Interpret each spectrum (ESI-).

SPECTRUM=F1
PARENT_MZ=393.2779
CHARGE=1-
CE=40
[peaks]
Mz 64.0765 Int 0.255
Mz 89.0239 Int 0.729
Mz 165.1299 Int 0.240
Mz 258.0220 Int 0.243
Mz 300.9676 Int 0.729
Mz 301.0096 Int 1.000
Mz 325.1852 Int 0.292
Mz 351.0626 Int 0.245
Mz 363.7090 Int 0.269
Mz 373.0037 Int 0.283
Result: Composition C25H38NaO2-; not identified further. This ion alone may not settle the call. Some main peaks are unassigned, so the spectrum may be mixed. RT 10.7 min.

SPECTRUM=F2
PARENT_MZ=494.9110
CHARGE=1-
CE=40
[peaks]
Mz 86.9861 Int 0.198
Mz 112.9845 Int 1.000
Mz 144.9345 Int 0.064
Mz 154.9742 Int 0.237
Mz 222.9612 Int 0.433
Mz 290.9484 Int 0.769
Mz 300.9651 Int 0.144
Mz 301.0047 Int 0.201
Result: Likely inorganic or metal-containing ion. RT 10.7 min.

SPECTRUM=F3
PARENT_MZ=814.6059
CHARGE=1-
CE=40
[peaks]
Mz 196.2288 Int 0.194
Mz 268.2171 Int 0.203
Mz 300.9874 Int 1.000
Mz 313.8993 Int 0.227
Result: Tentative composition C45H84NO11-. This ion alone may not settle the call. The spectrum may be mixed. RT 10.8 min.

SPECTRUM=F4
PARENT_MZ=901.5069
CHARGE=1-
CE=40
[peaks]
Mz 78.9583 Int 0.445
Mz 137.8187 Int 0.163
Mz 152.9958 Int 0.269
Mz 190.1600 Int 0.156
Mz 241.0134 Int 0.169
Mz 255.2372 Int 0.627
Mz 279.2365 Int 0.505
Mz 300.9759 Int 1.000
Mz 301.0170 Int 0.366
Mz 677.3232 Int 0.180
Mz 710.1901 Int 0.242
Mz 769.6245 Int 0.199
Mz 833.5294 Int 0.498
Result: Tentative composition C44H79NaO15P-. This ion alone may not settle the call. RT 10.6 min.

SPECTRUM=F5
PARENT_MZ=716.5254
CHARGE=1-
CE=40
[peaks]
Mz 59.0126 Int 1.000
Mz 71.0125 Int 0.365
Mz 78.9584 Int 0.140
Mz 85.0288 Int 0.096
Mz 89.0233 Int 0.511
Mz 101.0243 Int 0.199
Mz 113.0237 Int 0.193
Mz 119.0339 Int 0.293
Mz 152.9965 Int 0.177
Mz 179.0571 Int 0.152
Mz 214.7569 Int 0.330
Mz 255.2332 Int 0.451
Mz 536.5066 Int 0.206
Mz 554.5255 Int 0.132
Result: A weak lead: PE 34:1, C39H76NO8P, [M-H]-. The spectrum may be mixed. RT 10.7 min.
Fragment ions: 59.0126 C2H3O2-; 71.0125 C3H3O2-; 78.9584 O3P-; 85.0288 C4H5O2-; 89.0233 C3H5O3-; 101.0243 C4H5O3-; 113.0237 C5H5O3-; 119.0339 C4H7O4-; 179.0571 C9H9NO3-•; 554.5255 C38H68NO-

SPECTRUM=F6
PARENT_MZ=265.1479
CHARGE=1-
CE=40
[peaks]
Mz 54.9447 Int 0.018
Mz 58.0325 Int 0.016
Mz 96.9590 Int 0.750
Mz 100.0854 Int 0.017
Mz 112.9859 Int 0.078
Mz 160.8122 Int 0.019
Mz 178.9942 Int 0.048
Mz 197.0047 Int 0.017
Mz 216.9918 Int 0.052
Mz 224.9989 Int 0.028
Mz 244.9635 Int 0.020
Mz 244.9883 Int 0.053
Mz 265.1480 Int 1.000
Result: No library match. Tentative formulas, best first: C12H25O4S- 0.12. RT 10.7 min.

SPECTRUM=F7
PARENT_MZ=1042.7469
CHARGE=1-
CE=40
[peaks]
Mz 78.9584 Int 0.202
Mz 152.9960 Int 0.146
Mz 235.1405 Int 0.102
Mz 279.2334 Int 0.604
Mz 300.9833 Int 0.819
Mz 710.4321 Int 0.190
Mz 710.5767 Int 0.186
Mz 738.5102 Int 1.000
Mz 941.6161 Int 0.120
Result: Tentative composition C61H105NO10P-. RT 10.6 min.

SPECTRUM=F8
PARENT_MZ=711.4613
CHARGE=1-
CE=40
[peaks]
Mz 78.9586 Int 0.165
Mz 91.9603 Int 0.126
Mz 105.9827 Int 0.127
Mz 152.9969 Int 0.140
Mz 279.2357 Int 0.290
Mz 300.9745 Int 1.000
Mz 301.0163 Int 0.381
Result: Tentative composition C39H68O9P-. A better scan would help confirm this. RT 10.6 min.

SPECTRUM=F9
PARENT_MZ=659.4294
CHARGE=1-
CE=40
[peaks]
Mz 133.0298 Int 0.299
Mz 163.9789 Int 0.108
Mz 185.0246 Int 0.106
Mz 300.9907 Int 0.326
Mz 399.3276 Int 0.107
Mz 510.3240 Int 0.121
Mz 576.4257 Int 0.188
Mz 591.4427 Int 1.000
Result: Tentative composition C40H60NaO6-. This ion alone may not settle the call. RT 10.7 min.

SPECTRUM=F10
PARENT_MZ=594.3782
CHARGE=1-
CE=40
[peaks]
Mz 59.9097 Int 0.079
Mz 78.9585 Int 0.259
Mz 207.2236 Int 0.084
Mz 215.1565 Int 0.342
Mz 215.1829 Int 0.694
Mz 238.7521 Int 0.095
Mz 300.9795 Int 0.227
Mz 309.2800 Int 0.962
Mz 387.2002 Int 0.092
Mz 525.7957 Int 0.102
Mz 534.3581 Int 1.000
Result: Tentative composition C29H57NO9P-. RT 10.7 min.

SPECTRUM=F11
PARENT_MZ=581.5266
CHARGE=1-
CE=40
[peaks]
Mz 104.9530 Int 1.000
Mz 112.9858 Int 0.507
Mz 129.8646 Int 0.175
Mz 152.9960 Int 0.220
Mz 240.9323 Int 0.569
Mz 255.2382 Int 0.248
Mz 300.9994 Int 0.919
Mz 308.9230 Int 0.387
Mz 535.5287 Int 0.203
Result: Likely inorganic or metal-containing ion. RT 10.5 min.

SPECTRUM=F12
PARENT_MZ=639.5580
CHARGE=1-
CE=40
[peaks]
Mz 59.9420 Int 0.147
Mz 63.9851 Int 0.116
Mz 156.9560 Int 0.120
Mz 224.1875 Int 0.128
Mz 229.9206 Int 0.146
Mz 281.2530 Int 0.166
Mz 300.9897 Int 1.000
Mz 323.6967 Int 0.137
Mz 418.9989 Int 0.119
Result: Tentative composition C39H75O6-. A better scan would help confirm this. Some main peaks are unassigned, so the spectrum may be mixed. RT 10.7 min.

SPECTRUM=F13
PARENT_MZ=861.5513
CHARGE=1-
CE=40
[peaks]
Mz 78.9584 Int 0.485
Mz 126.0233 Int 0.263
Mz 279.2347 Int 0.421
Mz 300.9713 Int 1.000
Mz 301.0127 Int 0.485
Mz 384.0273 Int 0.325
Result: Tentative composition C45H82O13P-. The spectrum may be mixed. RT 10.5 min.

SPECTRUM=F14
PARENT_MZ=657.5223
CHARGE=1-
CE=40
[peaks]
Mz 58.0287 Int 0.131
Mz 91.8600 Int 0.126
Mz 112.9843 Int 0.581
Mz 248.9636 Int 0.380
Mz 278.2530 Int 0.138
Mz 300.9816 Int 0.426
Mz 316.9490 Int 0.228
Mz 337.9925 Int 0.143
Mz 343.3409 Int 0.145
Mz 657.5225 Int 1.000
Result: Likely inorganic or metal-containing ion. The spectrum may be mixed. RT 10.7 min.

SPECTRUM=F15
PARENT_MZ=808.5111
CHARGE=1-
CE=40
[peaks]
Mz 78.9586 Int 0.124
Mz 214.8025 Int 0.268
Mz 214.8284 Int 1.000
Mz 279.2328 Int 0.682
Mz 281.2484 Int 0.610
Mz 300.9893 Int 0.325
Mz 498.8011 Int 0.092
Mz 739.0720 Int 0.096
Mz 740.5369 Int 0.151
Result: Tentative composition C42H76NNaO10P-. This ion alone may not settle the call. RT 10.5 min.

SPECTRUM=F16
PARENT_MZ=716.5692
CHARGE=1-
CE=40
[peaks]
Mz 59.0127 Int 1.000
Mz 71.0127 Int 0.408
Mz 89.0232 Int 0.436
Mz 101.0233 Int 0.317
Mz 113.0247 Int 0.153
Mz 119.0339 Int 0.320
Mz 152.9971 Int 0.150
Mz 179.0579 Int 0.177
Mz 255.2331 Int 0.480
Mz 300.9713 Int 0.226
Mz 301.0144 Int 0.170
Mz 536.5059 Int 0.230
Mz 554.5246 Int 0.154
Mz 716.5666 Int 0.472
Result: Probably HexCer 34:0;O3, C40H79NO9, as [M-H]-. A better scan would help confirm this. RT 10.7 min.
Fragment ions: 59.0127 C2H3O2-; 71.0127 C3H3O2-; 89.0232 C3H5O3-; 101.0233 C4H5O3-; 113.0247 C5H5O3-; 119.0339 C4H7O4-; 179.0579 C9H9NO3-•; 716.5666 C40H78NO9- (precursor)

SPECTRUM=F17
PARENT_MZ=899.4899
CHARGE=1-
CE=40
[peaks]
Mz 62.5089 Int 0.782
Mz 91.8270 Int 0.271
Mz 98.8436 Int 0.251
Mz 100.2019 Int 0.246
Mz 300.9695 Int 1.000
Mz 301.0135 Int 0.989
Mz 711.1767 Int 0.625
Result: Tentative composition C44H77NaO15P-. This ion alone may not settle the call. Some main peaks are unassigned, so the spectrum may be mixed. RT 10.6 min.

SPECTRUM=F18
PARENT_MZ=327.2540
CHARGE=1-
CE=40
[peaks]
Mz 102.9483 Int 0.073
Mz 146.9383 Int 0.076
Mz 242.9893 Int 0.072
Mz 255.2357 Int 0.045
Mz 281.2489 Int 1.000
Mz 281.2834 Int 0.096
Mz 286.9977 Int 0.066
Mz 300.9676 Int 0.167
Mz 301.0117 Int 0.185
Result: Tentative composition C19H35O4-. RT 10.6 min.

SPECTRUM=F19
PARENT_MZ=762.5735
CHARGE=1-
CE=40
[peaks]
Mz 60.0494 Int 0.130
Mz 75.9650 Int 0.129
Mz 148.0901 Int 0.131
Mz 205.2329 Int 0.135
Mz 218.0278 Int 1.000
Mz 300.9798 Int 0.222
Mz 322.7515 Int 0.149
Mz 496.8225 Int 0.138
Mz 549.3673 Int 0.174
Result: Tentative composition C41H80NO11-. This ion alone may not settle the call. RT 10.6 min.

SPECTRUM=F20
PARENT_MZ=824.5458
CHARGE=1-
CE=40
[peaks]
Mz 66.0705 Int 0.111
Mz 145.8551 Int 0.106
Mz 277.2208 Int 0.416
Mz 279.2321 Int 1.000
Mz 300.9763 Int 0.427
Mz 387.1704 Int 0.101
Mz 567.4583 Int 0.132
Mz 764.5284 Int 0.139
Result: Likely formula C44H78NO8P ([M+HCOO]-, ion C45H79NO10P-). Class: Glycerophospholipids. A better scan would help confirm this. RT 10.7 min.
Fragment ions: 279.2321 C18H31O2-; 387.1704 C22H28O4P-; 567.4583 C34H63O6-

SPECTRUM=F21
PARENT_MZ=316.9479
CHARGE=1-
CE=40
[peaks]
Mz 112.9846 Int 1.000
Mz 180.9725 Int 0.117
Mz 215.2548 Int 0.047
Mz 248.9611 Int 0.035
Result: Probably not a sample metabolite as such: salt cluster ion, C5HO6F6Na2-. RT 10.5 min.

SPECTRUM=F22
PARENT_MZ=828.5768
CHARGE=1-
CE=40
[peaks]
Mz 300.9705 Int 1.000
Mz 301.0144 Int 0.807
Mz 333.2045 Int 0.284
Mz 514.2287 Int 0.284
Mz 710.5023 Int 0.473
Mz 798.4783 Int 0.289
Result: Tentative composition C45H83NO10P-. RT 10.7 min.

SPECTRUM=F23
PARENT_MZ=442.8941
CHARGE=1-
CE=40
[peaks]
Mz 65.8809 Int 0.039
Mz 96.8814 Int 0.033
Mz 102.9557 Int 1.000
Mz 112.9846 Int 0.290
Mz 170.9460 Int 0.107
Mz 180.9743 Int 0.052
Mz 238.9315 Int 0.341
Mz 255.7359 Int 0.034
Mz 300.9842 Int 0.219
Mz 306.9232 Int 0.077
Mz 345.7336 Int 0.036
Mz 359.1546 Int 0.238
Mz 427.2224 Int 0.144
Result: Likely inorganic or metal-containing ion. RT 10.5 min.

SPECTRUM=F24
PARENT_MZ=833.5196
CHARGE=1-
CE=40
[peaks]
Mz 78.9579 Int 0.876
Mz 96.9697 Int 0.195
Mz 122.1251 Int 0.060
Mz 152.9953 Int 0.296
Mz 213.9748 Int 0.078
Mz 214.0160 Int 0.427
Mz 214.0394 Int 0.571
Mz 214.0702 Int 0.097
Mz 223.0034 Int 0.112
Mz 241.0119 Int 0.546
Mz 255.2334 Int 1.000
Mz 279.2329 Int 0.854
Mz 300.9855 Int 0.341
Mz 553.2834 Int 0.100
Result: Composition C43H78O13P-; not identified further. A better scan would help confirm this. RT 10.6 min.

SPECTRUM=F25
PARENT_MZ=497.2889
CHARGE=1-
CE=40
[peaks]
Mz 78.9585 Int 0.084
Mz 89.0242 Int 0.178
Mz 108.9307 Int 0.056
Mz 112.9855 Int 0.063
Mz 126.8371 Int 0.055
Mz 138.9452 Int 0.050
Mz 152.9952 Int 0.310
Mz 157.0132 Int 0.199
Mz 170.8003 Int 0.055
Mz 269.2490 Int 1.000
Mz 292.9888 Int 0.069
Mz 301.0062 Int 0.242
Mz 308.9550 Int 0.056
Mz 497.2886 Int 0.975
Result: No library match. No formula scored well. RT 10.6 min.

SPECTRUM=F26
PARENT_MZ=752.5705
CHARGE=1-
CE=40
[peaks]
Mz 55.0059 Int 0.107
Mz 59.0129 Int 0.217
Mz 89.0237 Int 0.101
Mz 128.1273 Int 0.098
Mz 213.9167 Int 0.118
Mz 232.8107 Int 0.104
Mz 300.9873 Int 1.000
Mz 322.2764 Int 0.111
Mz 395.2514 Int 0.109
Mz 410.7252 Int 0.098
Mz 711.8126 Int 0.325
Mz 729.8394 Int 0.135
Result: Tentative composition C43H78NO9-. A better scan would help confirm this. RT 10.6 min.

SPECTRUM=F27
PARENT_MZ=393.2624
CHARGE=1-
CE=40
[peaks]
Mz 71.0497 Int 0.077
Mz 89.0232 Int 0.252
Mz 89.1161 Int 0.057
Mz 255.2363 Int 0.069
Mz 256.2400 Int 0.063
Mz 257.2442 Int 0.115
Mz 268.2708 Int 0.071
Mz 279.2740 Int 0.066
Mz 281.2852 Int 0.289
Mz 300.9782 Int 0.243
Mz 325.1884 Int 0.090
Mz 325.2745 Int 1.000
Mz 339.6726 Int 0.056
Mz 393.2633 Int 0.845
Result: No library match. No formula scored well. RT 10.6 min.

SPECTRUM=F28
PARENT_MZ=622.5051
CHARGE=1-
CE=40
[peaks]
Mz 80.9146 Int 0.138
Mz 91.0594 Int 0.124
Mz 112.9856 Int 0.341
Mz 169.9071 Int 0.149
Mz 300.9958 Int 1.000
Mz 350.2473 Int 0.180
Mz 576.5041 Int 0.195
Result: Likely inorganic or metal-containing ion. A better scan would help confirm this. The spectrum may be mixed. RT 10.6 min.

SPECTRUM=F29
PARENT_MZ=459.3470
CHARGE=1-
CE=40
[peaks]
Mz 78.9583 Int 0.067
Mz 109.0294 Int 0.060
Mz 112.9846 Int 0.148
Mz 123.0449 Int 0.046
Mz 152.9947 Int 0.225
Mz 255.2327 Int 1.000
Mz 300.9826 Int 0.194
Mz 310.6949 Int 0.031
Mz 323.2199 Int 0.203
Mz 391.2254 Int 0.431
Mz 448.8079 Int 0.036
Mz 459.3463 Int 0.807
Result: Tentative composition C29H47O4-. This ion alone may not settle the call. The spectrum may be mixed. RT 10.6 min.

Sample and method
Sample origin: Triticum aestivum
Instrument: Thermo Q Exactive HF-X Orbitrap
Study design: Two high-quality wheat cultivars with different processing quality were compared by untargeted metabolomics of mature grains. The design compares cultivar ZM7698 with ZM22 (the control), with six replicates each, in positive and negative ionisation modes.
Method: negative polarity, C18
Extract: 80% methanol
Material: grain
Strain: Zhoumai 22
Sample: sample source: wheat grains
Data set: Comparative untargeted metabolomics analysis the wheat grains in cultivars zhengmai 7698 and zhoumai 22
